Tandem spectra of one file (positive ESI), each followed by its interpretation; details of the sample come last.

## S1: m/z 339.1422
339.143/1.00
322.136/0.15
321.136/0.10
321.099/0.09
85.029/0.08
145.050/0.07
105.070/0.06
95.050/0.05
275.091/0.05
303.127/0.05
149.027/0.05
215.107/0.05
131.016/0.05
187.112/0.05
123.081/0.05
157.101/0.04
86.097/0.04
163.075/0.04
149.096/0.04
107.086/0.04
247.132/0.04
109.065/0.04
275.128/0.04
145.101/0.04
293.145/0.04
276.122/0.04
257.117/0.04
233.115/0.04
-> Neutral losses: CH2O2 + H2O to 275.128. Low-mass fragments fit 157.101 C12H13+, 149.096 C10H13O+, 145.050 C6H9O4+, 123.081 C8H11O+, 109.065 C7H9O+, 107.086 C8H11+, 105.070 C8H9+, 95.050 C6H7O+, 86.097 C5H12N+, 85.029 C4H5O2+. Possible markers: 86.097 (leucine or isoleucine immonium). Formula: undetermined. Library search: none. Observed at 205 s.

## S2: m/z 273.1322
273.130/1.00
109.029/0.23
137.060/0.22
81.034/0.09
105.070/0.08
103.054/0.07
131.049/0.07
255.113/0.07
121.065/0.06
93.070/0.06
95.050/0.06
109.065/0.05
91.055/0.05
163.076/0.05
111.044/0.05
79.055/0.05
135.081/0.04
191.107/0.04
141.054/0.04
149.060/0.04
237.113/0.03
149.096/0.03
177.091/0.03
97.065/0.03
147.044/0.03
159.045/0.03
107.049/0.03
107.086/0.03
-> Neutral losses: 2 H2O to 237.113, C6H12O6 to 93.070. Low-mass fragments fit 149.096 C10H13O+, 141.054 C7H9O3+, 121.065 C8H9O+, 111.044 C6H7O2+, 109.065 C7H9O+, 109.029 C6H5O2+, 107.086 C8H11+, 107.049 C7H7O+, 105.070 C8H9+, 103.054 C8H7+, 97.065 C6H9O+, 95.050 C6H7O+, 93.070 C7H9+, 91.055 C7H7+, 81.034 C5H5O+, 79.055 C6H7+. Possible markers: 91.055 (benzyl or tropylium). Formula: undetermined. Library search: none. Observed at 205 s.

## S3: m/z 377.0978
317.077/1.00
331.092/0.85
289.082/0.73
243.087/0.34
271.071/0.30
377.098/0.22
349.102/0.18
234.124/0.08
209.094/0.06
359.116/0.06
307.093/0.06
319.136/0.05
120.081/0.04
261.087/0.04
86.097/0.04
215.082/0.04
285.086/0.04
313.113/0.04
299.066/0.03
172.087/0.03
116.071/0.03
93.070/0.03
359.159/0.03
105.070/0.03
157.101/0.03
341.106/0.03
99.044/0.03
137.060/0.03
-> Neutral losses: CH2O2 to 331.092, C2H4O2 to 317.077. Formula: undetermined. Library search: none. Observed at 212 s.

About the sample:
Source given for the study: environmental samples
Instrument: Q Exactive
Material: seawater dissolved organic matter
Method: IODA acquisition, positive mode
Data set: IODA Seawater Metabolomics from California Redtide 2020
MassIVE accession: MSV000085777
